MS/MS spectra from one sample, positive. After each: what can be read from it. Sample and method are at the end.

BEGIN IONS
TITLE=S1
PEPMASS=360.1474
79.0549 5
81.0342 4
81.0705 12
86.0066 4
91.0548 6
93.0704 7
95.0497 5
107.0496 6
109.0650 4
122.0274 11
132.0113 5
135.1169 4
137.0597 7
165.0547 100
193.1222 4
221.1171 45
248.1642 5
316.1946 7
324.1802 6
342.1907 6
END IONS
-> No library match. No confident formula. Low-mass fragments fit 107.0496 C7H7O+, 93.0704 C7H9+, 91.0548 C7H7+, 81.0705 C6H9+, 79.0549 C6H7+. CE 27.5.

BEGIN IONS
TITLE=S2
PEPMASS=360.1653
55.0551 6 C4H7+
56.0503 14 C3H6N+
60.0452 9 C2H6NO+
70.0659 76 C4H8N+
71.0692 7
72.0815 60 C4H10N+
74.0608 9 C3H8NO+
84.0450 26 C4H6NO+
84.0814 53 C5H10N+
85.0292 6 C4H5O2+
86.0970 100 C5H12N+
87.1002 8
88.0400 7 C3H6NO2+
93.0703 6 C7H9+
102.0550 9 C4H8NO2+
103.0547 33 C8H7+
107.0497 20 C7H7O+
110.0717 17
112.0870 6
119.0496 6 C8H7O+
120.0810 14 C8H10N+
129.1022 32
130.0863 5 C6H12NO2+
131.0492 70 C9H7O+
133.0642 6 C9H9O+
163.0757 23 C10H11O2+
199.1800 12
316.1955 9
END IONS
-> Tentative composition C16H26NO8+. CE 27.5.
Possible structures for C16H22O8 [M+NH4]+ (probability): coniferin, COc1cc(C=CCO)ccc1OC1OC(CO)C(O)C(O)C1O 26%; something else 74%

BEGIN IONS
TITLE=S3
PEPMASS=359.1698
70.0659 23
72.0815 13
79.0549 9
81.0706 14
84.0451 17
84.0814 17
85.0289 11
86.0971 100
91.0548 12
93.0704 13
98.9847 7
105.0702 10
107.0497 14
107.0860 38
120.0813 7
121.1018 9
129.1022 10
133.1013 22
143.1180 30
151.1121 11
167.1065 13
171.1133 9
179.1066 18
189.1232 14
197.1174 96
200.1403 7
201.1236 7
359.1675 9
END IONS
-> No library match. No confident formula. Precursor loses C6H10O5 to 197.1174, C6H12O6 to 179.1066. Low-mass fragments fit 171.1133 C8H15N2O2+, 151.1121 C10H15O+, 143.1180 C7H15N2O+, 133.1013 C10H13+, 129.1022 C6H13N2O+, 121.1018 C9H13+, 120.0813 C8H10N+, 107.0860 C8H11+, 107.0497 C7H7O+, 105.0702 C8H9+, 93.0704 C7H9+, 91.0548 C7H7+, 86.0971 C5H12N+, 85.0289 C4H5O2+, 84.0814 C5H10N+, 84.0451 C4H6NO+, 81.0706 C6H9+, 79.0549 C6H7+. CE 27.5.

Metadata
Study organism: Cucurbita moschata
MS platform: Q Exactive
Title: Reference metabolome of Cucurbita moschata, several tissues, redundant spectra removed
